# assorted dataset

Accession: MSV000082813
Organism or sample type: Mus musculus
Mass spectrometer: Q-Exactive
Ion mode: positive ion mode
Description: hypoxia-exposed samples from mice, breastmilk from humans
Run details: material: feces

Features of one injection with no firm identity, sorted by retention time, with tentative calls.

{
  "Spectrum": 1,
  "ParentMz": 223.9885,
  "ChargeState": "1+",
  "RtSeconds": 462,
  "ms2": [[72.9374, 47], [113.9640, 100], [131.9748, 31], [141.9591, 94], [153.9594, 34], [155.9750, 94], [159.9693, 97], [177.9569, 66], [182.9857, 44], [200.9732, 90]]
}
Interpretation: Reads as inorganic or metal-containing ion. (p = 0.80)

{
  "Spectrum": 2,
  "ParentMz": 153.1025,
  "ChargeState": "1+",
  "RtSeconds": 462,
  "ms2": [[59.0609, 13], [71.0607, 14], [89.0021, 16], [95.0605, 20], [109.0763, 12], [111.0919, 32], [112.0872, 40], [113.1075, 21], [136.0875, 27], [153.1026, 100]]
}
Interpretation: Ion formula probably C8H13N2O+. (p = 0.76).
Peak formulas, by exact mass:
153.1026: C8H13N2O+ (precursor)
111.0919: C6H11N2+
109.0763: C6H9N2+
95.0605: C5H7N2+
71.0607: C3H7N2+
59.0609: C2H7N2+

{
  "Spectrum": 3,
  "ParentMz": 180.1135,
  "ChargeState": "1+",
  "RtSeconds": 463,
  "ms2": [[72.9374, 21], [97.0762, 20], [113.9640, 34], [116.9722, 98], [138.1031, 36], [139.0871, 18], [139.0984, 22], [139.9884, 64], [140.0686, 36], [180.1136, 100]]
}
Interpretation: Composition C9H14N3O+; not identified further. This scan alone may not settle the call.

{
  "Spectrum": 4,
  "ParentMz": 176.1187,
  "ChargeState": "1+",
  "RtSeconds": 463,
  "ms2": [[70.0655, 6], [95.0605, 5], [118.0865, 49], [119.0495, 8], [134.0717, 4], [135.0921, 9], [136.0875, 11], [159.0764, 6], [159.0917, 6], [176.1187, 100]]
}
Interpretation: Composition C10H14N3+; not identified further. This scan alone may not settle the call.

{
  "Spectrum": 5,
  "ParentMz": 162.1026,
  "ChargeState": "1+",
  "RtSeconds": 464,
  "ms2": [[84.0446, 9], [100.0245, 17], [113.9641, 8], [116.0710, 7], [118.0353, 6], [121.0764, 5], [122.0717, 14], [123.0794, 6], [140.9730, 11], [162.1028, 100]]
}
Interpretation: Composition C9H12N3+; not identified further. This scan alone may not settle the call.

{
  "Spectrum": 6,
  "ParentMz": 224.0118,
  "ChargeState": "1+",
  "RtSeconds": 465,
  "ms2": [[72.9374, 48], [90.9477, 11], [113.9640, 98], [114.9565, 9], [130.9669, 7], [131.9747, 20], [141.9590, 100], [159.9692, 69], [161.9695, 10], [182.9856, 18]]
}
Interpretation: Reads as inorganic or metal-containing ion. (p = 0.80)

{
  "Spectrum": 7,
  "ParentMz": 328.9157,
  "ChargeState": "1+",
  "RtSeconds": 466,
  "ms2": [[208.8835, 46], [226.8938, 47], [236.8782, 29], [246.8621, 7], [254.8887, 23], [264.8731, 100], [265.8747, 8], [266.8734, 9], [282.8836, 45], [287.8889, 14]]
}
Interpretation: Reads as inorganic or metal-containing ion. (p = 0.80)

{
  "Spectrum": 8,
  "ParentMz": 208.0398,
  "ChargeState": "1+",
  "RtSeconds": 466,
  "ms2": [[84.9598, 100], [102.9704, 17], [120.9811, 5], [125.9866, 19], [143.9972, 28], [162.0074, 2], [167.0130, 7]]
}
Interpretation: Likely calcium adduct ion: CaC7H10N3O2+. (p = 0.80)
